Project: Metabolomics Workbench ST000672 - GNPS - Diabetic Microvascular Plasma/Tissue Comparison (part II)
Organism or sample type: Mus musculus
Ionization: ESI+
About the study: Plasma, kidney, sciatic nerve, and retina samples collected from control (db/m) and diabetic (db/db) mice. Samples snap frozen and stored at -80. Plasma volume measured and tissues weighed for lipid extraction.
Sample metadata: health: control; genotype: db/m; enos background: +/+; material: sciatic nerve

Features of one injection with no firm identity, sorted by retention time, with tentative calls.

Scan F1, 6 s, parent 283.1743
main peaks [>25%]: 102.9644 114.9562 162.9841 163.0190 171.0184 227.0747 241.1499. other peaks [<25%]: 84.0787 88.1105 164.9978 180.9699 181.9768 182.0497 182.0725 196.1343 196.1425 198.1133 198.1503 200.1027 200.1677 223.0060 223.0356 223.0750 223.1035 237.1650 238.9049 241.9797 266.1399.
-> Ion formula probably C12H27O7+. Possibly formed in the source. Much of the strong signal is not assigned to this ion.

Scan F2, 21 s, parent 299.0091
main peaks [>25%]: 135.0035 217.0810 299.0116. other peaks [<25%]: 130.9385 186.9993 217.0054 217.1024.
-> Tentative formulas, best first: C14H7ClF3O2+, score 0.17.

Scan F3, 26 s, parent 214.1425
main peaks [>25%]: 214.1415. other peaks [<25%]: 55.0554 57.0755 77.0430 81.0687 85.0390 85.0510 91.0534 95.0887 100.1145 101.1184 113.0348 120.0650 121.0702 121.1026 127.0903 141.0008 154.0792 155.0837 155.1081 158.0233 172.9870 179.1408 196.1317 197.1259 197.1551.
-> The ion is C9H21NNaO3+. This ion alone may not settle the call.

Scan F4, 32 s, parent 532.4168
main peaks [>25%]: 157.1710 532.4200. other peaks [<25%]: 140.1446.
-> Low-mass fragments fit 157.1710 C9H21N2+, 140.1446 C9H18N+.

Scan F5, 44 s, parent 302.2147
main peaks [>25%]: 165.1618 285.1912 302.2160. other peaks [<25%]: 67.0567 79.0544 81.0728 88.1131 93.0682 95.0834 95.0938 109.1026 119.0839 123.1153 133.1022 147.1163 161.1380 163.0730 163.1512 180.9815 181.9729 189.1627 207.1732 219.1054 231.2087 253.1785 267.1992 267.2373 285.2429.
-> The ion is C16H32NO2S+. This scan alone may not settle the call.

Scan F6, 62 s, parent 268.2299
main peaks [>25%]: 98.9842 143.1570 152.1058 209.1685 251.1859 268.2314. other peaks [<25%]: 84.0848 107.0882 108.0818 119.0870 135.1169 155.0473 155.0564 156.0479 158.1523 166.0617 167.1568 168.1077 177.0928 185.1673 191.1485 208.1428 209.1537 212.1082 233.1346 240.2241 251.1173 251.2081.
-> Low-mass fragments fit 108.0818 C7H10N+.

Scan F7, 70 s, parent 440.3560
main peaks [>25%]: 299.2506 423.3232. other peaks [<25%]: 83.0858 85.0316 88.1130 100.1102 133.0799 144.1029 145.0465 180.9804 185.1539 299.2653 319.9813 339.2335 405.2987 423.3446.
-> Ion formula probably C22H50NO7+. This scan alone may not settle the call.

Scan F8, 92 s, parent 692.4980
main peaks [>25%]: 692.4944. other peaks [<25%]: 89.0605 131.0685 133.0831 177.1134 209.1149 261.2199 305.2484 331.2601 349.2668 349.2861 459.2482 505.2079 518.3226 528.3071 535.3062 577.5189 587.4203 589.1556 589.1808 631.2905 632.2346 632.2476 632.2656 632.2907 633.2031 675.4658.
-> Ion formula probably C36H70NO11+.
